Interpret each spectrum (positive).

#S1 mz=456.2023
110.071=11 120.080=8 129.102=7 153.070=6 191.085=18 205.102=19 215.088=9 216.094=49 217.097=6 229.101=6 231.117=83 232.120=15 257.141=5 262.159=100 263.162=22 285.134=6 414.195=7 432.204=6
[M+H]+ of C25H29NO7; a weak lead is CNCCC=C1c2ccccc2CC(OC2OC(C(=O)O)C(O)C(O)C2O)c2ccccc21 or something close to it. Estimated probability 0.57. RT = 3.9 min.
Chance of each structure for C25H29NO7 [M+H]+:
  CNCCC=C1c2ccccc2CC(OC2OC(C(=O)O)C(O)C(O)C2O)c2ccccc21: 57%
  CN(CCC=C1c2ccccc2CC(O)c2ccccc21)C1OC(C(=O)O)C(O)C(O)C1O: 7%
  something else: 36%
Peak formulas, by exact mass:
  120.080 C8H10N+
  153.070 C12H9+
  191.085 C15H11+
  205.102 C16H13+
  216.094 C17H12+•
  229.101 C18H13+
  231.117 C18H15+
  262.159 C19H20N+ (loss of C6H10O7)
  285.134 C14H21O6+ (loss of C11H9NO)

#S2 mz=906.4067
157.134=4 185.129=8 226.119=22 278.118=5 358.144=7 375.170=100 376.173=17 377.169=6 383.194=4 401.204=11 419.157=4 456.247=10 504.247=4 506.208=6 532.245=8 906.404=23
[M+H]+ of C37H63N9O13S2; a weak lead is CSCCC(NC(=O)C(CCC(N)=O)NC(=O)C1CCCN1C(=O)C(CCSC)NC(=O)C(CC(=O)O)NC(=O)C(NC(=O)C(CC(C)C)NC(=O)C(C)N)C(C)O)C(=O)O or something close to it. Estimated probability 0.52. RT = 4.0 min.
Chance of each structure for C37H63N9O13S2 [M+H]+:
  CSCCC(NC(=O)C(CCC(N)=O)NC(=O)C1CCCN1C(=O)C(CCSC)NC(=O)C(CC(=O)O)NC(=O)C(NC(=O)C(CC(C)C)NC(=O)C(C)N)C(C)O)C(=O)O: 40%
  CSCCC(NC(=O)C(CCC(N)=O)NC(=O)C1CCCN1C(=O)C(CCSC)NC(=O)C(CC(=O)O)NC(=O)C(NC(=O)C(C)NC(=O)C(N)CC(C)C)C(C)O)C(=O)O (in silico): 3%
  something else: 57%
Peak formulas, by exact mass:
  185.129 C9H17N2O2+
  906.404 C37H64N9O13S2+ precursor

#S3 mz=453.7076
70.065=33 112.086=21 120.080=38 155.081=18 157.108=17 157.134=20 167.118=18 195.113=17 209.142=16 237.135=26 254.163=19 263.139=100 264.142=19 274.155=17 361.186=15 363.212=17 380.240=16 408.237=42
Small ions: 167.118 C9H15N2O+, 157.134 C8H17N2O+, 120.080 C8H10N+, 70.065 C4H8N+. Formula: undetermined. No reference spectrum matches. RT = 4.0 min

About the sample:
Species: Homo sapiens
Mass spectrometer: maXis
Sample metadata: material: blood plasma; method: C18 reverse phase, positive ESI, Bruker maXis Impact HD; extract: ethanol-water (9:1); clinical group: AIDS
Project: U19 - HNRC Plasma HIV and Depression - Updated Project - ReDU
Keywords: HNRC, Plasma, HIV, Depression
Repository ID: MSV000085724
